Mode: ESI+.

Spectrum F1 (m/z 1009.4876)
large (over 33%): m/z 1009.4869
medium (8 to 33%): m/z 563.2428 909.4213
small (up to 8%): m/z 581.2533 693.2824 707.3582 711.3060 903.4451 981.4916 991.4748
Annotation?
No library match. Formula: undetermined. Mass differences fit H2O to 991.4748, CO to 981.4916.

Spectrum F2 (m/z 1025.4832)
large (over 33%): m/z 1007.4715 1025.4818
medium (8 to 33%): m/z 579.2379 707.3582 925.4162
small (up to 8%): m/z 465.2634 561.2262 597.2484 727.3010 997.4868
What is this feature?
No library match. Formula: undetermined. Mass differences fit H2O to 1007.4715, CO to 997.4868.

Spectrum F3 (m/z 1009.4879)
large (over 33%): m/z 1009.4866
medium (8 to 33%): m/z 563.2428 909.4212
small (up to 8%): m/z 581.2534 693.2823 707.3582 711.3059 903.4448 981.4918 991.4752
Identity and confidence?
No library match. Formula: undetermined. Mass differences fit H2O to 991.4752, CO to 981.4918.

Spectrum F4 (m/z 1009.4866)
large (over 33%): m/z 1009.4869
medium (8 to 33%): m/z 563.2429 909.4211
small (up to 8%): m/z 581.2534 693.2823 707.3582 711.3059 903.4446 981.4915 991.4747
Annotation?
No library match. Formula: undetermined. Mass differences fit H2O to 991.4747, CO to 981.4915.

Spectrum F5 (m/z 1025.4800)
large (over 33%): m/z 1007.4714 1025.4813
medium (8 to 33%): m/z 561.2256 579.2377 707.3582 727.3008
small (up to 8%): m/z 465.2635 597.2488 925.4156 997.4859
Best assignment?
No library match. Formula: undetermined. Mass differences fit H2O to 1007.4714, CO to 997.4859.

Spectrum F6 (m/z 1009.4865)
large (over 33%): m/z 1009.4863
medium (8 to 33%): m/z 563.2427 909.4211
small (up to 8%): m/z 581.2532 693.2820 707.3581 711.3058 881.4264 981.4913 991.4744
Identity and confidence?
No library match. Formula: undetermined. Mass differences fit H2O to 991.4744, CO to 981.4913.

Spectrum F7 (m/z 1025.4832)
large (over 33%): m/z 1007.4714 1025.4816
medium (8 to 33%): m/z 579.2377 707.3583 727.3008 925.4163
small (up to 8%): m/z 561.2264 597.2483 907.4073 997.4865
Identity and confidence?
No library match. Formula: undetermined. Mass differences fit H2O to 1007.4714, CO to 997.4865.

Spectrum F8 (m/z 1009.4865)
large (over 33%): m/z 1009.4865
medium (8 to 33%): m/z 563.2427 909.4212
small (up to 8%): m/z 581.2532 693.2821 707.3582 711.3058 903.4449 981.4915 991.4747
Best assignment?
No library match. Formula: undetermined. Mass differences fit H2O to 991.4747, CO to 981.4915.

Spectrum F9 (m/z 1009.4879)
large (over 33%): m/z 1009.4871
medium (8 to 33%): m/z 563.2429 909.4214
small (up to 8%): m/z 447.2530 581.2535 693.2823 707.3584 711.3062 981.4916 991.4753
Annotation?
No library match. Formula: undetermined. Mass differences fit H2O to 991.4753, CO to 981.4916.

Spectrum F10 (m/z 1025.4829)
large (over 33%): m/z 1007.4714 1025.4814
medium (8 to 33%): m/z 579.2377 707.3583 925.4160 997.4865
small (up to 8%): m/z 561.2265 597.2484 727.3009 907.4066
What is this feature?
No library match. Formula: undetermined. Mass differences fit H2O to 1007.4714, CO to 997.4865.

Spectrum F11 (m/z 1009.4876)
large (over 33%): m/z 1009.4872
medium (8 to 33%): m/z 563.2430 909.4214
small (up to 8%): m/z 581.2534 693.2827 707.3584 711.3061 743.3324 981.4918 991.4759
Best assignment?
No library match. Formula: undetermined. Mass differences fit H2O to 991.4759, CO to 981.4918.

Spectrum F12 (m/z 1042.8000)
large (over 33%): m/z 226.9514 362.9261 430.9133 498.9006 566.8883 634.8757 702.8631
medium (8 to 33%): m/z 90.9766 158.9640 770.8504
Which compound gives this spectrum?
Probably not a sample metabolite as such: salt cluster ion, C15H13O28F3Na15+.

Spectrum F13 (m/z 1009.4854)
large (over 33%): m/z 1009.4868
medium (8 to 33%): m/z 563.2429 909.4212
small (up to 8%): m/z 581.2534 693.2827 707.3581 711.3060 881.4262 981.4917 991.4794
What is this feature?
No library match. Formula: undetermined. Mass differences fit H2O to 991.4794, CO to 981.4917.

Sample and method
Source: Methylobacter tundripaludum
Instrument: Q-Exactive
Preparation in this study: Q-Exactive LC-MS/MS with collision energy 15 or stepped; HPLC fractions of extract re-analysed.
This injection: method: collision energy 15; treatment: 15N-labelled nitrogen source
Title: Methylobacter Natural Product Discovery
